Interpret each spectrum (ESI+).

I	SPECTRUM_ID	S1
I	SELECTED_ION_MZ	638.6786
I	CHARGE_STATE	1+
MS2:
1) 95.085: 16 <C7H11+>
2) 97.101: 17 <C7H13+>
3) 109.101: 19 <C8H13+>
4) 111.117: 11 <C8H15+>
5) 123.117: 16 <C9H15+>
6) 246.185: 21
7) 269.171: 12
8) 282.315: 11 <C19H40N+>
9) 283.262: 100 <C18H35O2+>
10) 300.324: 11 <C19H42NO+>
11) 310.310: 15 <C20H40NO+>
12) 311.293: 94 <C20H39O2+>
13) 338.341: 13 <C22H44NO+>
14) 356.384: 10
15) 366.373: 12
16) 578.580: 10
17) 620.621: 26
18) 620.675: 21
Interpretation: Tentative composition C42H88NO2+. A better scan would help confirm this. tR 4013 s.

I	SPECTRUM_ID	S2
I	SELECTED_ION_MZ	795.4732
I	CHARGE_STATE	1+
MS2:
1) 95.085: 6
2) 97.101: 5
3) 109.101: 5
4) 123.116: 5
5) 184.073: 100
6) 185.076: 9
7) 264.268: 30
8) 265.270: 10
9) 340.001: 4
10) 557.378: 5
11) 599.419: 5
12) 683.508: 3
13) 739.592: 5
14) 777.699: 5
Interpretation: Fragments with one fitting formula: 123.116 C9H15+, 109.101 C8H13+, 95.085 C7H11+. tR 4018 s.

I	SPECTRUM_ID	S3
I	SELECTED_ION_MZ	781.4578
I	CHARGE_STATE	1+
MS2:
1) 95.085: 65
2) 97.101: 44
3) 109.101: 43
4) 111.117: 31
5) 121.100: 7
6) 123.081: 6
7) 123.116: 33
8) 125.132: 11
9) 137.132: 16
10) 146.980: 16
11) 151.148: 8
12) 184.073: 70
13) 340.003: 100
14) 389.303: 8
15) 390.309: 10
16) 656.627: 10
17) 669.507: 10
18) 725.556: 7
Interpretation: Fragments with one fitting formula: 151.148 C11H19+, 137.132 C10H17+, 125.132 C9H17+, 123.116 C9H15+, 111.117 C8H15+, 109.101 C8H13+, 97.101 C7H13+, 95.085 C7H11+. tR 4022 s.

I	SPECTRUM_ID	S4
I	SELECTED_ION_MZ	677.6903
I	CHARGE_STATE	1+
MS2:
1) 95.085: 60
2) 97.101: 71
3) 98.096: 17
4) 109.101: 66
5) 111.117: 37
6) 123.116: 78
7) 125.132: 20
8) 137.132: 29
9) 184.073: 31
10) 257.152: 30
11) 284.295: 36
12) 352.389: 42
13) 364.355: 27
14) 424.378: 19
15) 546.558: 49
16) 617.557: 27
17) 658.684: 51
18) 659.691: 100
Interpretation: Fragments with one fitting formula: 137.132 C10H17+, 125.132 C9H17+, 123.116 C9H15+, 111.117 C8H15+, 109.101 C8H13+, 98.096 C6H12N+, 97.101 C7H13+, 95.085 C7H11+. tR 4025 s.

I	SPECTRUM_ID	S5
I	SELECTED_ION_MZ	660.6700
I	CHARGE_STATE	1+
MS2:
1) 252.268: 12 <C17H34N+>
2) 264.268: 100 <C18H34N+>
3) 280.299: 3
4) 282.279: 22 <C18H36NO+>
5) 292.299: 27 <C20H38N+>
6) 310.310: 6 <C20H40NO+>
7) 660.668: 3 <precursor>
Interpretation: Likely formula C44H87NO3 ([M+H-H2O]+, ion C44H86NO2+). Likely class: Sphingolipids. tR 4032 s.

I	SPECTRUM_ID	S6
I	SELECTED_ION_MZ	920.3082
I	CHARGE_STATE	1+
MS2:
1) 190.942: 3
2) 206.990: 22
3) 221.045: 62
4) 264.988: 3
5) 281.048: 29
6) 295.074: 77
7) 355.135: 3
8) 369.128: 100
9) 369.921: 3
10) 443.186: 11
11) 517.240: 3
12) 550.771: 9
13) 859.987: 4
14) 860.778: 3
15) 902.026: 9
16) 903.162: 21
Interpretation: Reads as siloxane background ion. A better scan would help confirm this. tR 4037 s.

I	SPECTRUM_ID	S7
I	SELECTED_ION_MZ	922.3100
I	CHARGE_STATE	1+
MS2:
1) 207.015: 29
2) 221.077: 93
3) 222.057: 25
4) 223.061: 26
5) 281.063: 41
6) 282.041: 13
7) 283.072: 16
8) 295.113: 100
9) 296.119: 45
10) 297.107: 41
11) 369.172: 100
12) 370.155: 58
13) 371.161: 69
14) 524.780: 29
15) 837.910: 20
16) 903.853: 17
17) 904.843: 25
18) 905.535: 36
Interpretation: Reads as siloxane background ion. A better scan would help confirm this. tR 4040 s.

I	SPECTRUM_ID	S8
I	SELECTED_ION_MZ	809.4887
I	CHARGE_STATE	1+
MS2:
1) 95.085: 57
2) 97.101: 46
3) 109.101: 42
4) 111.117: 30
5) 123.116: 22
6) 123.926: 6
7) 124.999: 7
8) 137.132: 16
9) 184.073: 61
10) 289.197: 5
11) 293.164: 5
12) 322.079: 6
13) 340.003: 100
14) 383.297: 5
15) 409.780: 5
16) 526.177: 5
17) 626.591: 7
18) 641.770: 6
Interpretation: Fragments with one fitting formula: 137.132 C10H17+, 123.116 C9H15+, 111.117 C8H15+, 109.101 C8H13+, 97.101 C7H13+, 95.085 C7H11+. tR 4043 s.

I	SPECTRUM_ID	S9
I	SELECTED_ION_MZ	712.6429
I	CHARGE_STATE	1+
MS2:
1) 411.449: 4
2) 439.485: 53 <C30H63O+>
3) 467.503: 86
4) 468.156: 5
5) 495.524: 100
6) 496.273: 4
7) 523.542: 9 <C35H71O2+ loss of C8H15NO4>
Interpretation: The ion is C43H86NO6+. Likely class: Glycerolipids. A better scan would help confirm this. tR 4045 s.

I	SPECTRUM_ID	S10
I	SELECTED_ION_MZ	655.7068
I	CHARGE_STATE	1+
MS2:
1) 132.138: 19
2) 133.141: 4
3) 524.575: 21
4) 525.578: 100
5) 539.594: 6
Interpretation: Reads as inorganic or metal-containing ion. tR 4049 s.

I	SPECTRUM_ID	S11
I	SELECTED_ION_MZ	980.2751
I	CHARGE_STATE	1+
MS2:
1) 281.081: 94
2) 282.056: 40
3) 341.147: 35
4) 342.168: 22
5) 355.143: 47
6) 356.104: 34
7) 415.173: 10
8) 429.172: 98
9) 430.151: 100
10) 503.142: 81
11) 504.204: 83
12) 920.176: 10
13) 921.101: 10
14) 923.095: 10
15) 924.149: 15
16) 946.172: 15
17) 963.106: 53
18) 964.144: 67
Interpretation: Reads as siloxane background ion. A better scan would help confirm this. tR 4050 s.

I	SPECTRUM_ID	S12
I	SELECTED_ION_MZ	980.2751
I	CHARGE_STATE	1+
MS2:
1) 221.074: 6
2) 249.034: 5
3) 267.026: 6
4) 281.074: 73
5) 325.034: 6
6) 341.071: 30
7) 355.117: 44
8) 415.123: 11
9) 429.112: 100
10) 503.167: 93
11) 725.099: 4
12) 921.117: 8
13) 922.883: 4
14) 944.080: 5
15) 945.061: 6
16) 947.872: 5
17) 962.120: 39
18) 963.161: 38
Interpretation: Reads as siloxane background ion. A better scan would help confirm this. tR 4052 s.

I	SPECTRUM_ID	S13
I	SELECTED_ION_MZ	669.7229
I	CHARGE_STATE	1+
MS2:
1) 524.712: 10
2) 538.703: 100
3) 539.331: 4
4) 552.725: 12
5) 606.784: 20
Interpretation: Reads as inorganic or metal-containing ion. A better scan would help confirm this. tR 4067 s.

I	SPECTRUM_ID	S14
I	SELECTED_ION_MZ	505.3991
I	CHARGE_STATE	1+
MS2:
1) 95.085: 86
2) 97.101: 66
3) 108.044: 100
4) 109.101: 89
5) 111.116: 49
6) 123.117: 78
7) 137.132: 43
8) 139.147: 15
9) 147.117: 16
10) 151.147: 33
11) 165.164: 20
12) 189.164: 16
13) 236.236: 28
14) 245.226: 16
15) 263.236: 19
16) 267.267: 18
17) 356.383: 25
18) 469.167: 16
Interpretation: Candidate ion formulas, none certain: C30H53N2O4+ (86% of fragment height). The first would be C30H52N2O4 as [M+H]+. Assuming C30H53N2O4+: peaks explained: 267.267 C18H35O+, 263.236 C18H31O+, 245.226 C18H29+, 236.236 C16H30N+, 189.164 C14H21+, 165.164 C12H21+, 151.147 C11H19+, 147.117 C11H15+, 139.147 C10H19+, 137.132 C10H17+, 123.117 C9H15+, 111.116 C8H15+, 109.101 C8H13+, 108.044 C6H6NO+, 97.101 C7H13+, 95.085 C7H11+. tR 4072 s.

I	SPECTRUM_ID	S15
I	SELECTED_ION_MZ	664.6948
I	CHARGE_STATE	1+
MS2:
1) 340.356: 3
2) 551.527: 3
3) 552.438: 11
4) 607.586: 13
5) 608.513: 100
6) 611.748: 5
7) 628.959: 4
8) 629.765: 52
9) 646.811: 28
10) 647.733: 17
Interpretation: Tentative composition C44H90NO2+. A better scan would help confirm this. Much of the strong signal is not assigned to this ion. tR 4080 s.

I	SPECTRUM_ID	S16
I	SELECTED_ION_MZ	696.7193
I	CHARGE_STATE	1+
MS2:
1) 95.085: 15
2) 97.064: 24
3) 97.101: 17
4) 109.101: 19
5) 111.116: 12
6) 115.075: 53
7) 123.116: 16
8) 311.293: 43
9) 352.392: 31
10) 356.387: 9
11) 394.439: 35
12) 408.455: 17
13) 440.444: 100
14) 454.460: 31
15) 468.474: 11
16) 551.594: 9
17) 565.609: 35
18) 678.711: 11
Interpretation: Candidate ion formulas, none certain: C45H94NO3+ (90% of fragment height). The first would be C45H93NO3 as [M+H]+. Assuming C45H94NO3+: peaks explained: 678.711 C45H92NO2+, 468.474 C30H62NO2+, 454.460 C29H60NO2+, 440.444 C28H58NO2+, 408.455 C28H58N+, 394.439 C27H56N+, 356.387 C23H50NO+, 352.392 C24H50N+, 311.293 C20H39O2+, 123.116 C9H15+, 115.075 C6H11O2+, 111.116 C8H15+, 109.101 C8H13+, 97.101 C7H13+, 97.064 C6H9O+, 95.085 C7H11+. Losses from the precursor: H2O to 678.711. tR 4080 s.

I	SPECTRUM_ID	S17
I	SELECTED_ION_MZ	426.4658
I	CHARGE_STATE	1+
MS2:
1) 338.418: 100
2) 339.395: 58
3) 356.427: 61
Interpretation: The ion is C28H60NO+. A better scan would help confirm this. Much of the strong signal is not assigned to this ion. tR 4085 s.

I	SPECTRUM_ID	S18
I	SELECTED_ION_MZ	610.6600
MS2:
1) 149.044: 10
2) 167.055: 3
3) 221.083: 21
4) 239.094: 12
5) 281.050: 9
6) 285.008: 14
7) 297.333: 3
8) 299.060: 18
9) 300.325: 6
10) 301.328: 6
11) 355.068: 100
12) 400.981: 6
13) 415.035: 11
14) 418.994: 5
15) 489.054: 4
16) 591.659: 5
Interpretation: Reads as siloxane background ion. tR 4093 s.

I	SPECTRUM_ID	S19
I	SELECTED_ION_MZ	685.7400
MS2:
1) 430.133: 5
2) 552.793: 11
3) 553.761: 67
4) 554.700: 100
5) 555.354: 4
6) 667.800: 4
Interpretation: Reads as inorganic or metal-containing ion. A better scan would help confirm this. tR 4095 s.

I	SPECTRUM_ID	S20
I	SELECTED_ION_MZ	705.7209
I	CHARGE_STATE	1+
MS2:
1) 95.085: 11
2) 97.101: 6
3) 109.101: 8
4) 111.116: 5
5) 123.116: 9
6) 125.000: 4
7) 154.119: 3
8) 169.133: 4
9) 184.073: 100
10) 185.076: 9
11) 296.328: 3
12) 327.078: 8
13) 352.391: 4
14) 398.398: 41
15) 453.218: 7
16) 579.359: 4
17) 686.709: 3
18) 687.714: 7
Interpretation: Fragments with one fitting formula: 123.116 C9H15+, 109.101 C8H13+, 97.101 C7H13+, 95.085 C7H11+. tR 4095 s.

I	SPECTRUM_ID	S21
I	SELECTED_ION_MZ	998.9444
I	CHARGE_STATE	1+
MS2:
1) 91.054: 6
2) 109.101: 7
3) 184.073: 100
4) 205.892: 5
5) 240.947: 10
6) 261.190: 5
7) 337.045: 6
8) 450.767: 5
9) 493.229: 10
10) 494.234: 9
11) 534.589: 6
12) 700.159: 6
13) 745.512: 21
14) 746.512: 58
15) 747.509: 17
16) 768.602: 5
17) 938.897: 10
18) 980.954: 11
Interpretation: Fragments with one fitting formula: 109.101 C8H13+, 91.054 C7H7+. tR 4107 s.

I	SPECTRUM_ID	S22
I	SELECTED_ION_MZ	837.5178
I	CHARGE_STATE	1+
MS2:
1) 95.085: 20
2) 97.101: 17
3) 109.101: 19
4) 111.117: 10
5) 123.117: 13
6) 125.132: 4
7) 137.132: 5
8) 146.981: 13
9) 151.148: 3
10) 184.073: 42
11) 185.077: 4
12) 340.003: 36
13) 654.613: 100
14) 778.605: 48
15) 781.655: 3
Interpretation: Fragments with one fitting formula: 137.132 C10H17+, 123.117 C9H15+, 111.117 C8H15+, 109.101 C8H13+, 97.101 C7H13+, 95.085 C7H11+. tR 4110 s.

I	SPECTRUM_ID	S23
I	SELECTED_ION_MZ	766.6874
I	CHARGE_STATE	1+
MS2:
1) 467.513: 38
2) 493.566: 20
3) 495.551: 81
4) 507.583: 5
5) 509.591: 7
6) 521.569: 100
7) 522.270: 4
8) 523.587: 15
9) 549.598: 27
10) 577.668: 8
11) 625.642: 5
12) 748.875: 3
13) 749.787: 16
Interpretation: The ion is C47H92NO6+. A better scan would help confirm this. tR 4119 s.

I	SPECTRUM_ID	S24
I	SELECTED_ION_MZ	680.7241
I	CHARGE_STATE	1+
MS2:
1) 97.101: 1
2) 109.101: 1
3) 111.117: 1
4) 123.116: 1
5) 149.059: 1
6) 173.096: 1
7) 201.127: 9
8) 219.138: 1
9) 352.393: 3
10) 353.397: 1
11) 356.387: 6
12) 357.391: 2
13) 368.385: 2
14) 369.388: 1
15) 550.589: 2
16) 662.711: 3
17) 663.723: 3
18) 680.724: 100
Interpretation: Losses from the precursor: H2O to 662.711. Fragments with one fitting formula: 123.116 C9H15+, 111.117 C8H15+, 109.101 C8H13+, 97.101 C7H13+. tR 4119 s.

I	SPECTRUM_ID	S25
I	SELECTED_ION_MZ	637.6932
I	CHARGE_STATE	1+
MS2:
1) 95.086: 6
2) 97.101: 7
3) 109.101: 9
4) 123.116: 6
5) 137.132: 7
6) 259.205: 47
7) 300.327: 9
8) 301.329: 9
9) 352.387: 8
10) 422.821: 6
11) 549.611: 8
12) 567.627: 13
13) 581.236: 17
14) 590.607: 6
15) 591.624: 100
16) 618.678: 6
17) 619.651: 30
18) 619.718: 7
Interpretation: Fragments with one fitting formula: 137.132 C10H17+, 123.116 C9H15+, 109.101 C8H13+, 97.101 C7H13+, 95.086 C7H11+. tR 4127 s.

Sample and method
Species: Homo sapiens
Instrument: LTQ Orbitrap Velos
Run details: treatment: icMERS-CoV infection; material: primary lung fibroblasts; time: 12 h; method: lipidomics LC-MS/MS, HSST3 column, positive mode
Study: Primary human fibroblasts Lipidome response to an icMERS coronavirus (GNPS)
